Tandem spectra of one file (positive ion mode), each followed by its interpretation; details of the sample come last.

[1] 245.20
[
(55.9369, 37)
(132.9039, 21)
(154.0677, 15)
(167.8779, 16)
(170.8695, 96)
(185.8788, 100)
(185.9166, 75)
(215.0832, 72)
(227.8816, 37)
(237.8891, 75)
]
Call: Likely inorganic or metal-containing ion. A better scan would help confirm this. RT 2 s.

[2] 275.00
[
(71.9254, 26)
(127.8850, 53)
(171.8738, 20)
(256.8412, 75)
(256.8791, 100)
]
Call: Likely inorganic or metal-containing ion. A better scan would help confirm this. RT 2 s.

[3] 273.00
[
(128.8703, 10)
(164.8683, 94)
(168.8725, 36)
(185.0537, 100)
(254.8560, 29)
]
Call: Likely inorganic or metal-containing ion. A better scan would help confirm this. RT 3 s.

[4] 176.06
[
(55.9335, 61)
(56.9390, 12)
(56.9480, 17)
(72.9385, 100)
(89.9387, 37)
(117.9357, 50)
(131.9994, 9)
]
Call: Likely inorganic or metal-containing ion. RT 3 s.

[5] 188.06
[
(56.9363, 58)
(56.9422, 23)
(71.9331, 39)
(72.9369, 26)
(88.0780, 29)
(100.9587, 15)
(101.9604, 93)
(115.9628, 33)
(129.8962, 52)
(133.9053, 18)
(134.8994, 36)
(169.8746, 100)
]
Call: Likely inorganic or metal-containing ion. A better scan would help confirm this. RT 3 s.

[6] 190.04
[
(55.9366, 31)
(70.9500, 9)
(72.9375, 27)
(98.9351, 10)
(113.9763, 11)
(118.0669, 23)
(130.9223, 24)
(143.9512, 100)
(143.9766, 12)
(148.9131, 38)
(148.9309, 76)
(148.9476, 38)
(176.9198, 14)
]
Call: Likely inorganic or metal-containing ion. A better scan would help confirm this. RT 3 s.

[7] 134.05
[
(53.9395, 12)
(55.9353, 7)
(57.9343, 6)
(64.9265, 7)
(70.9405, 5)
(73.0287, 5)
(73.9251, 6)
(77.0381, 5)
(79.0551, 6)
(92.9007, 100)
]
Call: Likely inorganic or metal-containing ion. RT 3 s.

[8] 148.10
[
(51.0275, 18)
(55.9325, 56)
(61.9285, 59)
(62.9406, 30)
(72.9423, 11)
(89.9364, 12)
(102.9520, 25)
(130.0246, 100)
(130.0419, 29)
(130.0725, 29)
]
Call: Likely inorganic or metal-containing ion. A better scan would help confirm this. RT 3 s.

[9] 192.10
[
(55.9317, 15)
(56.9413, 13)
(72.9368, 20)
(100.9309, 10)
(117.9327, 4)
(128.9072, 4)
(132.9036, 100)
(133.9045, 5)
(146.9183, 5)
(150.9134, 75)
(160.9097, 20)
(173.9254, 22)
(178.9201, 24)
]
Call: Likely inorganic or metal-containing ion. RT 4 s.

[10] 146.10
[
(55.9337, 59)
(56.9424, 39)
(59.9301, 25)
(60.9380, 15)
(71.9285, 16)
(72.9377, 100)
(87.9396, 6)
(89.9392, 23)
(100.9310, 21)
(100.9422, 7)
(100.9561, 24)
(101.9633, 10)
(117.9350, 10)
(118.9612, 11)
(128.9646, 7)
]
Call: Likely inorganic or metal-containing ion. RT 4 s.

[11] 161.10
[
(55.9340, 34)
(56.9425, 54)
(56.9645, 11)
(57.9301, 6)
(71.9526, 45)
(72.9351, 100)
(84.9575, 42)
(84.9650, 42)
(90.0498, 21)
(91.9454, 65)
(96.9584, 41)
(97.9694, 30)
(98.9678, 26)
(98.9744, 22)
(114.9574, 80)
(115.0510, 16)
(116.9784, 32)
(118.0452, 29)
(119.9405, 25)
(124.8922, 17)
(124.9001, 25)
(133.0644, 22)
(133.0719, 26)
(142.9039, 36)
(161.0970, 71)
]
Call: Likely inorganic or metal-containing ion. A better scan would help confirm this. RT 4 s.

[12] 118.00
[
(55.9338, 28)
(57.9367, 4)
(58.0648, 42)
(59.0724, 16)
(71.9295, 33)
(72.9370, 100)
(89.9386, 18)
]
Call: Likely inorganic or metal-containing ion. RT 4 s.

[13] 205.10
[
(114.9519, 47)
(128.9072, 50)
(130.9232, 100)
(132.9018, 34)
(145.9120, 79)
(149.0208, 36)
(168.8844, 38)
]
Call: Likely inorganic or metal-containing ion. A better scan would help confirm this. The spectrum may be mixed. RT 4 s.

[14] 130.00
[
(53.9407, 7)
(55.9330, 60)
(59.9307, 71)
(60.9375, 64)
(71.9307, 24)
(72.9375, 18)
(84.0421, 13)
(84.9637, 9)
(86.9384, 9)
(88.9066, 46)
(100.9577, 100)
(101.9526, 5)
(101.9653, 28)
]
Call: Likely inorganic or metal-containing ion. RT 4 s.

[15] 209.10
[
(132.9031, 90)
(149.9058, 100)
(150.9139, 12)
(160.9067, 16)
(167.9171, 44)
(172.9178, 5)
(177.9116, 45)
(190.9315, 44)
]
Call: Likely inorganic or metal-containing ion. RT 5 s.

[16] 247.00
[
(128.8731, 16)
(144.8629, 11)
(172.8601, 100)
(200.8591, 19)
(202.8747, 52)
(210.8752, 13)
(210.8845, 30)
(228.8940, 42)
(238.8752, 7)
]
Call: Likely inorganic or metal-containing ion. RT 5 s.

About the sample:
Acquired on: ABI Sciex 5600 TripleTOF
Study design: Mouse serum tryptophan metabolites were measured to test whether their levels depend on AHR and CYP1A1 expression. Serum from wild type, Ahr heterozygous and Ahr knockout mice on chow was compared, and wild type mice with or without PCB126 exposure were also compared.
Sample: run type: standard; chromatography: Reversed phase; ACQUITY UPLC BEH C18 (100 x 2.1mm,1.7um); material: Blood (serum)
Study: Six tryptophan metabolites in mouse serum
